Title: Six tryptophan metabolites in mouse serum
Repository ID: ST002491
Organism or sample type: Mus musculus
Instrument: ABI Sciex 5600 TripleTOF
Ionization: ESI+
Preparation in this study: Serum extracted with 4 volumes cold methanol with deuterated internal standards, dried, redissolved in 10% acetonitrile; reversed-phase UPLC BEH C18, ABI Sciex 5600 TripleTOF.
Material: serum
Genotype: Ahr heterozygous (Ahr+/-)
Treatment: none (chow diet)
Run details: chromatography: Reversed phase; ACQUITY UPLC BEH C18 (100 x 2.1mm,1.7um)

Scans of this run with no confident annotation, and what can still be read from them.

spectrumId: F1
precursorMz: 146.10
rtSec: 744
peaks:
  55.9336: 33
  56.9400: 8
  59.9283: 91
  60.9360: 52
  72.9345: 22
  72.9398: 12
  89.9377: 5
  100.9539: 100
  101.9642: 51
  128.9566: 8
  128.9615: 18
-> Likely inorganic or metal-containing ion.

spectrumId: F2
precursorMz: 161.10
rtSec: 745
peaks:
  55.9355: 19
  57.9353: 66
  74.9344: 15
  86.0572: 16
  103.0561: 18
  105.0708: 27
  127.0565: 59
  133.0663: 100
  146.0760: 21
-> Likely inorganic or metal-containing ion. A better scan would help confirm this.

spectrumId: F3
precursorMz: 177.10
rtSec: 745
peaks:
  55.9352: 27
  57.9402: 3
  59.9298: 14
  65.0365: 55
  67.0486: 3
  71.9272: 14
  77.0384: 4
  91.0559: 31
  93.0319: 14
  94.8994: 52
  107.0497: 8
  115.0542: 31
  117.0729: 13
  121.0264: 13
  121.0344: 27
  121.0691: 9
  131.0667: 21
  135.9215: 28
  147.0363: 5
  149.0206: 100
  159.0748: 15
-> Likely inorganic or metal-containing ion. A better scan would help confirm this.

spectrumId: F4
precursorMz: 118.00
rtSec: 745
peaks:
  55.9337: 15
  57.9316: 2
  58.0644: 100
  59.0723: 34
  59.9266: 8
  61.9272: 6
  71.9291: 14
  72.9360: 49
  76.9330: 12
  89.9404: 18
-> Likely inorganic or metal-containing ion. A better scan would help confirm this.

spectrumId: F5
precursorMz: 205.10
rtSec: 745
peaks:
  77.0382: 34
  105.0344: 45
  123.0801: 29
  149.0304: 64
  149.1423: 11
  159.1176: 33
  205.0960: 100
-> Fragments with one fitting formula: 77.0382 C6H5+.

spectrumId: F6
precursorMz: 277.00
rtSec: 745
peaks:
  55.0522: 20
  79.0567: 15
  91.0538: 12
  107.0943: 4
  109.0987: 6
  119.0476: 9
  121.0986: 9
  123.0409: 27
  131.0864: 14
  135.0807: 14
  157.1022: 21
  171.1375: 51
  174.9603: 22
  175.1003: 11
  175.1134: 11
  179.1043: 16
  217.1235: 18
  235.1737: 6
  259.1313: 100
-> Fragments with one fitting formula: 91.0538 C7H7+.

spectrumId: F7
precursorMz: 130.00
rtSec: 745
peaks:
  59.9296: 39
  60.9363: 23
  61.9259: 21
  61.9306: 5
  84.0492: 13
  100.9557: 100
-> Likely inorganic or metal-containing ion.

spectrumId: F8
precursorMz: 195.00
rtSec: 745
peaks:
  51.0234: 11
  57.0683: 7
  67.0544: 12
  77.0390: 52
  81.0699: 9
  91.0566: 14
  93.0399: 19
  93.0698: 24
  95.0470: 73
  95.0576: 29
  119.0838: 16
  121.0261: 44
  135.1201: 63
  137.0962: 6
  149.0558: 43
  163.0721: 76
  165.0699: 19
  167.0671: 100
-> Unassigned.

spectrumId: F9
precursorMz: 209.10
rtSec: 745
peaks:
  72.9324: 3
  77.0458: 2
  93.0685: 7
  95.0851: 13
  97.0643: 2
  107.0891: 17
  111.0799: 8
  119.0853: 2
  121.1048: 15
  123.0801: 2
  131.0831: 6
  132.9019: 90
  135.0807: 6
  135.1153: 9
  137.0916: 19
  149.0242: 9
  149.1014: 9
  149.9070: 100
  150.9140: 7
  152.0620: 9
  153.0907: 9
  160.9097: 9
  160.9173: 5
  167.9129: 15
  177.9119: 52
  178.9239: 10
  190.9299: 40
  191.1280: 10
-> Likely inorganic or metal-containing ion.

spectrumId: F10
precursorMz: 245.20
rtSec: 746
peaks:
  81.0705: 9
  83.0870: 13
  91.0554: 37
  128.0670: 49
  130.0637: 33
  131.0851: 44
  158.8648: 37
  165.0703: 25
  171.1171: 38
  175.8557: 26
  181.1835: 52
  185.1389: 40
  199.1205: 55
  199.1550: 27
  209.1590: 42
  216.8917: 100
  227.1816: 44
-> Fragments with one fitting formula: 171.1171 C13H15+, 131.0851 C10H11+.

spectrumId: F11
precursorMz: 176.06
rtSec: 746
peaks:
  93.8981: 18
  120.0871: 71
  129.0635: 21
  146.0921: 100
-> Likely inorganic or metal-containing ion. A better scan would help confirm this.

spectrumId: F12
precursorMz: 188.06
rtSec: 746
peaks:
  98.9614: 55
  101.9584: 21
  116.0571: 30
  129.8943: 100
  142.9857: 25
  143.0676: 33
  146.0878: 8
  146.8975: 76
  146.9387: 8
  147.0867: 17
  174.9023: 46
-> Likely inorganic or metal-containing ion. A better scan would help confirm this.

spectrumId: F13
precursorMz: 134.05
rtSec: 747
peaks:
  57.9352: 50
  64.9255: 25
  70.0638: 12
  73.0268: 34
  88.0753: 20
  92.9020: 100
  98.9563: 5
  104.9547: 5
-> Likely inorganic or metal-containing ion. A better scan would help confirm this.

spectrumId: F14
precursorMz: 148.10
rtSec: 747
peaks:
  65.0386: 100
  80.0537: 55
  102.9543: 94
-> Likely inorganic or metal-containing ion. A better scan would help confirm this.

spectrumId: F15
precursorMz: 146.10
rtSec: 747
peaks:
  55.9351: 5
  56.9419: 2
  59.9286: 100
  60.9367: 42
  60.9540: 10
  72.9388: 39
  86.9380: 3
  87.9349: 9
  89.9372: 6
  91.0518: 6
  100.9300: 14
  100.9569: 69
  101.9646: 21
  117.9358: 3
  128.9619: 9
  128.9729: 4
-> Likely inorganic or metal-containing ion.

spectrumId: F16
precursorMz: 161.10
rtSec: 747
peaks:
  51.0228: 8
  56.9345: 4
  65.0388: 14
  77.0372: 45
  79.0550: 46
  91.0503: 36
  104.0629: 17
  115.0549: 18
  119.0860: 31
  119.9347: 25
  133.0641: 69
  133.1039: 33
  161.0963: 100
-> Likely inorganic or metal-containing ion. A better scan would help confirm this.
